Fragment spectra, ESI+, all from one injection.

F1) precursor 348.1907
67.0545 12 C5H7+
81.0699 10 C6H9+
86.0964 22 C5H12N+
91.0542 9 C7H7+
93.0698 18 C7H9+
107.0855 14 C8H11+
109.1011 15 C8H13+
118.0650 36 C8H8N+
133.1010 27
144.0806 100 C10H10N+
151.1117 42 C10H15O+
161.1073 22 C10H13N2+
189.1020 30 C11H13N2O+
211.1327 31 C12H19O3+
231.1494 21 C14H19N2O+
257.1645 43 C16H21N2O+
277.1539 42 C15H21N2O3+
303.1694 93 C17H23N2O3+
Call: Ion formula probably C18H26N3O4+. This scan alone may not settle the call. RT 4.3 min.

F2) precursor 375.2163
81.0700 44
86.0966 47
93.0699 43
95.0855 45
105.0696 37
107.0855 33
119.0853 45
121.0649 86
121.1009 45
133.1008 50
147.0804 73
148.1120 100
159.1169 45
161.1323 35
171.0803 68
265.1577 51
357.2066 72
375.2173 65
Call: Losses from the precursor: H2O to 357.2066. Fragments with one fitting formula: 161.1323 C12H17+, 159.1169 C12H15+, 148.1120 C10H14N+, 121.1009 C9H13+, 121.0649 C8H9O+, 119.0853 C9H11+, 107.0855 C8H11+, 105.0696 C8H9+, 95.0855 C7H11+, 93.0699 C7H9+, 86.0966 C5H12N+, 81.0700 C6H9+. Commonly read as 86.0966 (leucine or isoleucine immonium), though other structures fit. Ranked ion formulas (unconfirmed): C23H27N4O+ (score 0.49, explains 96%). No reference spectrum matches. RT 4.3 min.

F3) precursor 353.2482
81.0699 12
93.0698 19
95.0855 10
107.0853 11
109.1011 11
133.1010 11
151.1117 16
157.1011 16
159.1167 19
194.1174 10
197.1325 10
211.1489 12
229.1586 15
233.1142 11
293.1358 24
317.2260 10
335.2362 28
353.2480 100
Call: Fragments with one fitting formula: 159.1167 C12H15+, 157.1011 C12H13+, 151.1117 C10H15O+, 109.1011 C8H13+, 107.0853 C8H11+, 95.0855 C7H11+, 93.0698 C7H9+, 81.0699 C6H9+. No confident formula. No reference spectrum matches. RT 4.3 min.

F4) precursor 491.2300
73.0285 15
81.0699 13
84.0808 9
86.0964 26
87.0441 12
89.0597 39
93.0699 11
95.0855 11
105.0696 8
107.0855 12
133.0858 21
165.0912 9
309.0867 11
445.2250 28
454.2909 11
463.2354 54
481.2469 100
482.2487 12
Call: Losses from the precursor: CO to 463.2354, CH2O2 to 445.2250. Fragments with one fitting formula: 107.0855 C8H11+, 105.0696 C8H9+, 95.0855 C7H11+, 93.0699 C7H9+, 89.0597 C4H9O2+, 87.0441 C4H7O2+, 86.0964 C5H12N+, 84.0808 C5H10N+, 81.0699 C6H9+, 73.0285 C3H5O2+. Commonly read as 89.0597 (polyethylene glycol unit), 86.0964 (leucine or isoleucine immonium), though other structures fit. No confident formula. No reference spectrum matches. RT 4.3 min.

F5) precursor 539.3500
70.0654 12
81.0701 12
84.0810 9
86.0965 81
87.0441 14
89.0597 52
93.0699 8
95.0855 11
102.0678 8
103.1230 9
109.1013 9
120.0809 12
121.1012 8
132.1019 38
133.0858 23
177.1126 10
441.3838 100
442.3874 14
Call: Fragments with one fitting formula: 132.1019 C6H14NO2+, 121.1012 C9H13+, 120.0809 C8H10N+, 109.1013 C8H13+, 103.1230 C5H15N2+, 95.0855 C7H11+, 93.0699 C7H9+, 89.0597 C4H9O2+, 87.0441 C4H7O2+, 86.0965 C5H12N+, 84.0810 C5H10N+, 81.0701 C6H9+, 70.0654 C4H8N+. Commonly read as 89.0597 (polyethylene glycol unit), 86.0965 (leucine or isoleucine immonium), though other structures fit. No confident formula. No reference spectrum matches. RT 4.3 min.

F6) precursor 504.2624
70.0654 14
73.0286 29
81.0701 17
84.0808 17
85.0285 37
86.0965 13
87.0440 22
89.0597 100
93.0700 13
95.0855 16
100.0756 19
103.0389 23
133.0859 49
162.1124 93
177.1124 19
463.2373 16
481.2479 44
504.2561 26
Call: Fragments with one fitting formula: 162.1124 C7H16NO3+, 103.0389 C4H7O3+, 100.0756 C5H10NO+, 95.0855 C7H11+, 93.0700 C7H9+, 89.0597 C4H9O2+, 87.0440 C4H7O2+, 86.0965 C5H12N+, 85.0285 C4H5O2+, 84.0808 C5H10N+, 81.0701 C6H9+, 73.0286 C3H5O2+, 70.0654 C4H8N+. Commonly read as 89.0597 (polyethylene glycol unit), 84.0808 (lysine or pipecolate immonium), though other structures fit. Ranked ion formulas (unconfirmed): C24H42NO8S+ (score 0.29, explains 93%). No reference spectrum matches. RT 4.3 min.

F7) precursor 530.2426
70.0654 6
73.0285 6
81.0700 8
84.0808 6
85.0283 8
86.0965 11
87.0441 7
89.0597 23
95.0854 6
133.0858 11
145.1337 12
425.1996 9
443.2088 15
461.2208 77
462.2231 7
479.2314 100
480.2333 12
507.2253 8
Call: Fragments with one fitting formula: 145.1337 C7H17N2O+, 95.0854 C7H11+, 89.0597 C4H9O2+, 87.0441 C4H7O2+, 86.0965 C5H12N+, 85.0283 C4H5O2+, 84.0808 C5H10N+, 81.0700 C6H9+, 73.0285 C3H5O2+, 70.0654 C4H8N+. Commonly read as 89.0597 (polyethylene glycol unit), though other structures fit. Ranked ion formulas (unconfirmed): C25H40NO9S+ (score 0.22, explains 91%). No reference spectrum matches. RT 4.3 min.

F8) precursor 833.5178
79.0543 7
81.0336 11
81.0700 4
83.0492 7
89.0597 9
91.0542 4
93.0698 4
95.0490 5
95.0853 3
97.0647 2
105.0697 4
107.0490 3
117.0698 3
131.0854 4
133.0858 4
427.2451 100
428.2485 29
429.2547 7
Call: Fragments with one fitting formula: 89.0597 C4H9O2+, 83.0492 C5H7O+, 81.0336 C5H5O+, 79.0543 C6H7+. No confident formula. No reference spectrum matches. RT 4.3 min.

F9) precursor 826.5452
67.0545 13 C5H7+
79.0543 34 C6H7+
81.0336 49 C5H5O+
81.0700 18 C6H9+
83.0492 28 C5H7O+
91.0542 22 C7H7+
93.0698 19 C7H9+
95.0491 25 C6H7O+
95.0854 16 C7H11+
97.0647 14 C6H9O+
105.0699 21 C8H9+
131.0855 21 C10H11+
305.2251 17 C23H29+
323.2364 25 C23H31O+
351.2318 65 C24H31O2+
369.2420 57 C24H33O3+
387.2530 95 C24H35O4+
405.2637 100 C24H37O5+
Call: [2M+NH4]+ of C24H36O5; a weak lead is 3a-7,12-diketo-cholanic-acid, CC(CCC(=O)O)C1CCC2C3C(=O)CC4CC(O)CCC4(C)C3CC(=O)C12C or something close to it. Another ion of the same compound would help confirm this. RT 4.3 min.

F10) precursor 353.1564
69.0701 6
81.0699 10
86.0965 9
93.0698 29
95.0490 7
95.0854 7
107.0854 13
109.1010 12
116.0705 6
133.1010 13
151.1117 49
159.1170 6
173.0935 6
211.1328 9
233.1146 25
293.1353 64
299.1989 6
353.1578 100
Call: Losses from the precursor: C2H4O2 to 293.1353, C6H12O6 to 173.0935. Fragments with one fitting formula: 159.1170 C12H15+, 151.1117 C10H15O+, 116.0705 C5H10NO2+, 109.1010 C8H13+, 107.0854 C8H11+, 95.0854 C7H11+, 93.0698 C7H9+, 86.0965 C5H12N+, 81.0699 C6H9+, 69.0701 C5H9+. No confident formula. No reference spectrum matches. RT 4.4 min.

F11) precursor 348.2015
67.0545 19 C5H7+
79.0543 7 C6H7+
81.0699 16 C6H9+
85.0648 7 C5H9O+
93.0698 41 C7H9+
95.0491 8 C6H7O+
95.0854 8 C7H11+
107.0854 18 C8H11+
109.1011 35 C8H13+
123.0804 7 C8H11O+
123.1167 14 C9H15+
133.1010 29
151.1117 100 C10H15O+
155.1065 12 C9H15O2+
173.1172 36 C9H17O3+
195.1378 7 C12H19O2+
211.1327 44 C12H19O3+
277.2155 10
Call: Ion C16H30NO7+, likely [M+NH4]+ of C16H26O7; structure open. RT 4.4 min.

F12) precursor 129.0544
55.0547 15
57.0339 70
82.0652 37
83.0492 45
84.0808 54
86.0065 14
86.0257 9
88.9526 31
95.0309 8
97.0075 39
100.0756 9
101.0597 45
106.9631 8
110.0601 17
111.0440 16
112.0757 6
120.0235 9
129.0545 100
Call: Losses from the precursor: H2O to 111.0440, CO to 101.0597, CH2O2 to 83.0492, C2H2O3 to 55.0547. Fragments with one fitting formula: 111.0440 C6H7O2+, 101.0597 C5H9O2+, 83.0492 C5H7O+, 57.0339 C3H5O+, 55.0547 C4H7+. No confident formula. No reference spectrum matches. RT 4.4 min.

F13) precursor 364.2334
67.0545 7 C5H7+
69.0701 5 C5H9+
71.0494 11 C4H7O+
79.0544 7 C6H7+
81.0700 12 C6H9+
83.0856 6 C6H11+
85.0648 100 C5H9O+
86.0964 4
93.0699 10 C7H9+
95.0854 7 C7H11+
107.0855 18 C8H11+
111.0804 5 C7H11O+
121.1011 8 C9H13+
123.1167 5 C9H15+
149.1325 30 C11H17+
167.1431 23 C11H19O+
184.0756 11 C12H10NO+
227.1641 20 C13H23O3+
Call: Ion formula probably C17H34NO7+. RT 4.4 min.

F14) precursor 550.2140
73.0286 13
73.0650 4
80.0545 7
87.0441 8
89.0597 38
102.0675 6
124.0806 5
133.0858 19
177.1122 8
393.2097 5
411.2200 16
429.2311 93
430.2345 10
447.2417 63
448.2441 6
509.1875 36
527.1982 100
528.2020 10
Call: Fragments with one fitting formula: 89.0597 C4H9O2+, 87.0441 C4H7O2+, 73.0286 C3H5O2+. Commonly read as 89.0597 (polyethylene glycol unit), though other structures fit. No confident formula. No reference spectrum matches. RT 4.4 min.

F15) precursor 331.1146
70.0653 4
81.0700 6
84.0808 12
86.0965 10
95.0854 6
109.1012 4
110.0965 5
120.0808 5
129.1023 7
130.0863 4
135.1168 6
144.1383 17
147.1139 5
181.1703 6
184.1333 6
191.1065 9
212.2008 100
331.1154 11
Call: Fragments with one fitting formula: 144.1383 C8H18NO+, 135.1168 C10H15+, 129.1023 C6H13N2O+, 120.0808 C8H10N+, 95.0854 C7H11+, 86.0965 C5H12N+, 84.0808 C5H10N+, 81.0700 C6H9+. No confident formula. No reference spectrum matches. RT 4.4 min.

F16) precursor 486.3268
71.0857 2
81.0700 2
84.0807 1
86.0963 2
89.0597 12 C4H9O2+
95.0854 1
99.0802 2
109.1013 1
121.1010 1
133.0858 6
143.1066 100 C8H15O2+
144.1100 3
177.1121 1
187.1336 1
441.1939 5
459.2050 15
463.2400 2
477.2160 2
Call: Tentatively CCCCCC(=O)OCCOCCOCCOCCOCCOCCOCCOCCO (C22H44O10, [M+NH4]+). RT 4.4 min.
Structure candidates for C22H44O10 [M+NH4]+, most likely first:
  CCCCCC(=O)OCCOCCOCCOCCOCCOCCOCCOCCO, p=0.52
  none of these, p=0.48

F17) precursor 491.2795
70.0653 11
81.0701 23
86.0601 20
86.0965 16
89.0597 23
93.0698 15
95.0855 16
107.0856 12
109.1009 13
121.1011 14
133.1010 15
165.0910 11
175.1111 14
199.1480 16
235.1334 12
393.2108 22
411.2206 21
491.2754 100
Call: Fragments with one fitting formula: 121.1011 C9H13+, 109.1009 C8H13+, 107.0856 C8H11+, 95.0855 C7H11+, 93.0698 C7H9+, 89.0597 C4H9O2+, 86.0965 C5H12N+, 86.0601 C4H8NO+, 81.0701 C6H9+, 70.0653 C4H8N+. Commonly read as 89.0597 (polyethylene glycol unit), 86.0965 (leucine or isoleucine immonium), 70.0653 (proline immonium), though other structures fit. No confident formula. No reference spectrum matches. RT 4.4 min.

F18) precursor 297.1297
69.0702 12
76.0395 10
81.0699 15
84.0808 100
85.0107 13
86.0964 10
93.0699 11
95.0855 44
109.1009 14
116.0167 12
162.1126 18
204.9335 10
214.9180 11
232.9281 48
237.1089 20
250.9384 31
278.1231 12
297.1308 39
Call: Losses from the precursor: C2H4O2 to 237.1089. Fragments with one fitting formula: 162.1126 C7H16NO3+, 109.1009 C8H13+, 95.0855 C7H11+, 93.0699 C7H9+, 86.0964 C5H12N+, 84.0808 C5H10N+, 81.0699 C6H9+, 76.0395 C2H6NO2+, 69.0702 C5H9+. Commonly read as 84.0808 (lysine or pipecolate immonium), though other structures fit. No confident formula. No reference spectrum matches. RT 4.4 min.

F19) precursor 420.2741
81.0700 39 C6H9+
85.0285 82 C4H5O2+
93.0699 43 C7H9+
95.0854 72 C7H11+
107.0855 35 C8H11+
145.1012 65 C11H13+
147.1167 43 C11H15+
169.1009 42 C13H13+
251.1791 60
321.2207 43 C23H29O+
339.2318 47 C23H31O2+
347.2734 42
349.2164 44 C24H29O2+
365.2838 60
367.2264 100 C24H31O3+
383.2950 52
385.2374 91 C24H33O4+
403.2491 37 C24H35O5+
Call: Likely Dehydrocholic acid, CC(CCC(=O)O)C1CCC2C3C(=O)CC4CC(=O)CCC4(C)C3CC(=O)C12C or a close isomer (C24H34O5, [M+NH4]+). Likely class: Steroids and steroid derivatives. RT 4.4 min.

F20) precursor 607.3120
148.0755 24 C9H10NO+
166.0861 100 C9H12NO2+
167.0896 4
168.1018 2
180.1017 5 C10H14NO2+
273.1591 7 C16H21N2O2+
291.1696 24 C16H23N2O3+
292.1730 2
303.1690 2
305.1490 1
Call: Ion formula probably C33H43N4O7+. Likely class: Tetrapyrroles and derivatives. RT 4.4 min.

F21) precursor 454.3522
81.0700 19 C6H9+
86.0965 14
93.0699 14 C7H9+
95.0854 29 C7H11+
120.0807 32
133.1008 14
145.1010 16 C11H13+
251.1796 31
260.1640 45
261.1668 24
283.2044 19
306.1693 100
307.1723 56
330.1447 29
347.2731 19
365.2839 52 C26H37O+
383.2943 38 C26H39O2+
401.3056 26 C26H41O3+
Call: Ion formula probably C26H48NO5+. RT 4.5 min.

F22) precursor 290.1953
57.0339 3
67.0545 5 C5H7+
69.0702 4 C5H9+
71.0494 68 C4H7O+
79.0543 2
81.0699 7 C6H9+
83.0856 11 C6H11+
93.0698 13 C7H9+
95.0854 63 C7H11+
97.0647 5 C6H9O+
106.0862 3
107.0854 20 C8H11+
109.1011 9 C8H13+
135.1167 61 C10H15+
136.1199 3
153.1273 100 C10H17O+
154.1306 4
213.1484 21 C12H21O3+
Call: Ion C14H28NO5+, likely [M+NH4]+ of C14H24O5; structure open. RT 4.5 min.

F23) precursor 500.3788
57.0339 8 C3H5O+
59.0495 100 C3H7O+
60.0528 1
99.0803 2
101.0960 2
115.0752 4 C6H11O2+
117.0909 39 C6H13O2+
118.0942 1
175.1328 15 C9H19O3+
233.1745 5 C12H25O4+
447.3465 2
Call: Likely PPG (8), CC(O)COC(C)COC(C)COC(C)COC(C)COC(C)COC(C)COC(C)CO (C24H50O9, [M+NH4]+). Likely class: Organooxygen compounds. RT 4.5 min.
Structure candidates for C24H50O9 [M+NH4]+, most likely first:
  PPG (8), CC(O)COC(C)COC(C)COC(C)COC(C)COC(C)COC(C)COC(C)CO, p=0.72
  CC(O)COC(C)COC(C)COC(C)COCC(C)OCC(C)OCC(C)OCC(C)O, p=0.06
  none of these, p=0.22

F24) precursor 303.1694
79.0543 14 C6H7+
81.0700 4
95.0854 4
107.0854 25 C8H11+
120.0805 4 C8H10N+
124.0755 9 C7H10NO+
148.0755 7 C9H10NO+
166.0861 14 C9H12NO2+
180.1017 23 C10H14NO2+
228.1259 3
230.1408 5
243.1489 100 C15H19N2O+
244.1525 8
267.1488 3
274.9044 4
285.1585 4 C17H21N2O2+
287.1399 3
303.1691 89 C17H23N2O3+ precursor
Call: Ion C17H23N2O3+, likely [M+H]+ of C17H22N2O3; structure open. This scan alone may not settle the call. RT 4.5 min.
Structure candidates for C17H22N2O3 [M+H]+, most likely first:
  CCC1=C(C)C(=O)NC1=Cc1[nH]c(C)c(CCC(=O)O)c1C, p=0.29
  CCC1=C(CC)C(=Cc2[nH]cc(CCC(=O)O)c2C)NC1=O, p=0.03
  none of these, p=0.68

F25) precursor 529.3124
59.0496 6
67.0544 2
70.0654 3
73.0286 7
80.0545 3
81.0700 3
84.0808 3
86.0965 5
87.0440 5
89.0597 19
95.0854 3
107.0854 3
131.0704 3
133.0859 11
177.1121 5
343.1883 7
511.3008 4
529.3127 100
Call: Losses from the precursor: H2O to 511.3008. Fragments with one fitting formula: 131.0704 C6H11O3+, 107.0854 C8H11+, 95.0854 C7H11+, 89.0597 C4H9O2+, 87.0440 C4H7O2+, 86.0965 C5H12N+, 84.0808 C5H10N+, 81.0700 C6H9+, 73.0286 C3H5O2+, 70.0654 C4H8N+, 67.0544 C5H7+, 59.0496 C3H7O+. Commonly read as 89.0597 (polyethylene glycol unit), 86.0965 (leucine or isoleucine immonium), though other structures fit. Ranked ion formulas (unconfirmed): C26H45N2O9+ (score 0.46, explains 86%). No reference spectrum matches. RT 4.5 min.

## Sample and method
Species: Homo sapiens
MS platform: Q Exactive
Study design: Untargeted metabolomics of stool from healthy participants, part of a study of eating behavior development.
Sample: material: stool; extract: ethanol-water (9:1); method: C18 RP-UHPLC, Q Exactive, positive mode; clinical group: healthy
Study: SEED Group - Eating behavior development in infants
